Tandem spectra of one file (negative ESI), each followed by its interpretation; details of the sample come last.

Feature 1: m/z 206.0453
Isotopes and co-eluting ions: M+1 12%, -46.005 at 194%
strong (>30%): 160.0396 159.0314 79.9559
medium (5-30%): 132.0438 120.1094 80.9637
Tentative composition C10H8NO4-. This scan alone may not settle the call. Retention 197 s. Collision energy 60.

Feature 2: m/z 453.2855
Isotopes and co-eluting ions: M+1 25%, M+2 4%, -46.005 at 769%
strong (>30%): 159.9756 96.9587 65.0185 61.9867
Tentative composition C25H41O7-. Some main peaks are unassigned, so the spectrum may be mixed. Retention 267 s. Collision energy 60.

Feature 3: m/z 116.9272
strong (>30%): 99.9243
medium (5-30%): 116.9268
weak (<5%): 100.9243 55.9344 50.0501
Likely inorganic or metal-containing ion. Retention 269 s. Collision energy 60.

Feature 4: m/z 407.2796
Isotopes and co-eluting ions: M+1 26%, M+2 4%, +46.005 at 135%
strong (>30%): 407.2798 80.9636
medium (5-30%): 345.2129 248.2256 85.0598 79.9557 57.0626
Tentative composition C24H39O5-. This scan alone may not settle the call. Some main peaks are unassigned, so the spectrum may be mixed. Retention 277 s. Collision energy 60.

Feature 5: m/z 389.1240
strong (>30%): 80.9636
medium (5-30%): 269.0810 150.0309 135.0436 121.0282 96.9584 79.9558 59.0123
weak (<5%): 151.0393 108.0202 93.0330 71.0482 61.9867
Tentative composition C20H21O8-. This ion alone may not settle the call. Some main peaks are unassigned, so the spectrum may be mixed. The spectrum may be mixed. Retention 245 s. Collision energy 60.

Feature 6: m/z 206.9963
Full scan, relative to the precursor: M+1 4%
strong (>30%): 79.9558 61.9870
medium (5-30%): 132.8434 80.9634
Tentative composition C6H7O6S-. Some main peaks are unassigned, so the spectrum may be mixed. Retention 180 s. Collision energy 60.

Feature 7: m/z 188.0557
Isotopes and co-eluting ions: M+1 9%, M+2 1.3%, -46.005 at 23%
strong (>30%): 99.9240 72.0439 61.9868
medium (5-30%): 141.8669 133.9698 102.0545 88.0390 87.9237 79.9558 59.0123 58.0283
Tentative composition C7H10NO5-. This scan alone may not settle the call. Some main peaks are unassigned, so the spectrum may be mixed. Retention 178 s. Collision energy 60.

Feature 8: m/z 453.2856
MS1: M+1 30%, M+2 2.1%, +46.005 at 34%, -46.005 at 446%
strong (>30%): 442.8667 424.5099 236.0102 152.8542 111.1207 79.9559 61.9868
Tentative composition C25H41O7-. This scan alone may not settle the call. Some main peaks are unassigned, so the spectrum may be mixed. Retention 254 s. Collision energy 60.

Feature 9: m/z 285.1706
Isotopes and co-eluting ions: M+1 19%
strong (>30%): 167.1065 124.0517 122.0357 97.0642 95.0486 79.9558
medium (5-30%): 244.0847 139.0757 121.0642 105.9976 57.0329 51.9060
Tentative composition C15H25O5-. This scan alone may not settle the call. Some main peaks are unassigned, so the spectrum may be mixed. Retention 220 s. Collision energy 60.

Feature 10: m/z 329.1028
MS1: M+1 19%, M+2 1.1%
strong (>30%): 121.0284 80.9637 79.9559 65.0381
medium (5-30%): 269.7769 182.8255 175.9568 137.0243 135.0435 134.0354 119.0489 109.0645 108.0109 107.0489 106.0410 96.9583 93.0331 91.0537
Tentative composition C18H17O6-. This scan alone may not settle the call. Some main peaks are unassigned, so the spectrum may be mixed. Retention 237 s. Collision energy 60.

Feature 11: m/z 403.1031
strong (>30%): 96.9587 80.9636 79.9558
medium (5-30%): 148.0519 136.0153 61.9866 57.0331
Tentative composition C20H19O9-. This ion alone may not settle the call. Some main peaks are unassigned, so the spectrum may be mixed. The spectrum may be mixed. Retention 232 s. Collision energy 60.

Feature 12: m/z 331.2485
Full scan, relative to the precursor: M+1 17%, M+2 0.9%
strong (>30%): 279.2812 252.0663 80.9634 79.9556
Tentative composition C18H35O5-. Some main peaks are unassigned, so the spectrum may be mixed. Retention 280 s. Collision energy 60.

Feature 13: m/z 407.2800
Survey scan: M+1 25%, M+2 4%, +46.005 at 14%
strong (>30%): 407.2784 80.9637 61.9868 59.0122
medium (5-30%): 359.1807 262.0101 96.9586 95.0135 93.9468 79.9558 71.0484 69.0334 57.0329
Tentative composition C24H39O5-. This scan alone may not settle the call. Some main peaks are unassigned, so the spectrum may be mixed. Retention 252 s. Collision energy 60.

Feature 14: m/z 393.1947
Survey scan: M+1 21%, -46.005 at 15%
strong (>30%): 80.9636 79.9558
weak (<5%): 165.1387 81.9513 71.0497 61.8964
Tentative composition C18H33O7S-. This scan alone may not settle the call. Some main peaks are unassigned, so the spectrum may be mixed. Retention 258 s. Collision energy 60.

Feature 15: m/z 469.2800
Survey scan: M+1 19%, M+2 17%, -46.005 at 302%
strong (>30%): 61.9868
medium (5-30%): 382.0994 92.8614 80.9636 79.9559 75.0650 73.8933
Tentative composition C25H41O8-. This ion alone may not settle the call. Some main peaks are unassigned, so the spectrum may be mixed. Retention 269 s. Collision energy 60.

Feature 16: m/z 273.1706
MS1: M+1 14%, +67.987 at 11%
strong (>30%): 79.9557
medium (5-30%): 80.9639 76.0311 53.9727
Tentative composition C14H25O5-. This scan alone may not settle the call. Some main peaks are unassigned, so the spectrum may be mixed. Retention 239 s. Collision energy 60.

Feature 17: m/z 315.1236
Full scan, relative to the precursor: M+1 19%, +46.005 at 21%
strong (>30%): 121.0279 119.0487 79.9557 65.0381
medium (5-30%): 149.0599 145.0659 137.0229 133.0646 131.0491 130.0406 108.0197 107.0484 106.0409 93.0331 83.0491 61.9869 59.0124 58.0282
Ion formula C18H19O5-; adduct and structure open. Some main peaks are unassigned, so the spectrum may be mixed. Retention 235 s. Collision energy 60.

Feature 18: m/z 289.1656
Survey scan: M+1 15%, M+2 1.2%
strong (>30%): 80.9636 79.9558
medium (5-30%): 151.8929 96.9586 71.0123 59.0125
Tentative composition C14H25O6-. This scan alone may not settle the call. Some main peaks are unassigned, so the spectrum may be mixed. Retention 201 s. Collision energy 60.

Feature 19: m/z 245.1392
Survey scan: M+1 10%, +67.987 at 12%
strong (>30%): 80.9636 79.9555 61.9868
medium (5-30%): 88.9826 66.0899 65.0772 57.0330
Tentative composition C12H21O5-. This scan alone may not settle the call. Some main peaks are unassigned, so the spectrum may be mixed. Retention 203 s. Collision energy 60.

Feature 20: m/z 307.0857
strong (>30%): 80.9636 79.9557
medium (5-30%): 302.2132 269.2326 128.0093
Ion formula C12H19O7S-; adduct and structure open. This scan alone may not settle the call. Some main peaks are unassigned, so the spectrum may be mixed. The spectrum may be mixed. Retention 188 s. Collision energy 60.

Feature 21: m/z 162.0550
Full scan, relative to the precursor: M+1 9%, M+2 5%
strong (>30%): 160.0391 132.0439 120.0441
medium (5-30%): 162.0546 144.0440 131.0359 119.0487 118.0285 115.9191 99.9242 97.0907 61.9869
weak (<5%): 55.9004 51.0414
Mass differences fit CH2O to 132.0439, C2H2O to 120.0441, HNCO to 119.0487. Low-mass fragments fit 131.0359 C5H7O4-. Retention 209 s. Collision energy 60.

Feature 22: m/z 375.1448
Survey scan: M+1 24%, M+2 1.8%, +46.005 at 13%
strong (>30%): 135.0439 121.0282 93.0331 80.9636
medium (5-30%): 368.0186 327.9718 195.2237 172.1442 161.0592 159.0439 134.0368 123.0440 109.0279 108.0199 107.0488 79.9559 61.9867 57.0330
Tentative composition C20H23O7-. This scan alone may not settle the call. Some main peaks are unassigned, so the spectrum may be mixed. Retention 229 s. Collision energy 60.

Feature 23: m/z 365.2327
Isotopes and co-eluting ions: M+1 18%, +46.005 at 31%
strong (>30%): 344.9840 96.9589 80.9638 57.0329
Tentative composition C21H33O5-. This scan alone may not settle the call. Some main peaks are unassigned, so the spectrum may be mixed. Retention 260 s. Collision energy 60.

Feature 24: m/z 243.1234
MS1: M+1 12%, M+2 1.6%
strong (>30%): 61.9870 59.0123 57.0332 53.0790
Tentative composition C12H19O5-. Some main peaks are unassigned, so the spectrum may be mixed. Retention 218 s. Collision energy 60.

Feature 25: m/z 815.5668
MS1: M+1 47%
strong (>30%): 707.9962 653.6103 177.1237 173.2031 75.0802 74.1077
Tentative composition C48H79O10-. This ion alone may not settle the call. Some main peaks are unassigned, so the spectrum may be mixed. Retention 265 s. Collision energy 60.

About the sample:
Organism or sample type: Rattus norvegicus
MS platform: Thermo Q Exactive Orbitrap
Health: CCl4-induced liver fibrosis
Treatment: Rhododendron molle extract
Material: feces
Time: 2 weeks
Dose: 0.315 g/kg body weight
Project: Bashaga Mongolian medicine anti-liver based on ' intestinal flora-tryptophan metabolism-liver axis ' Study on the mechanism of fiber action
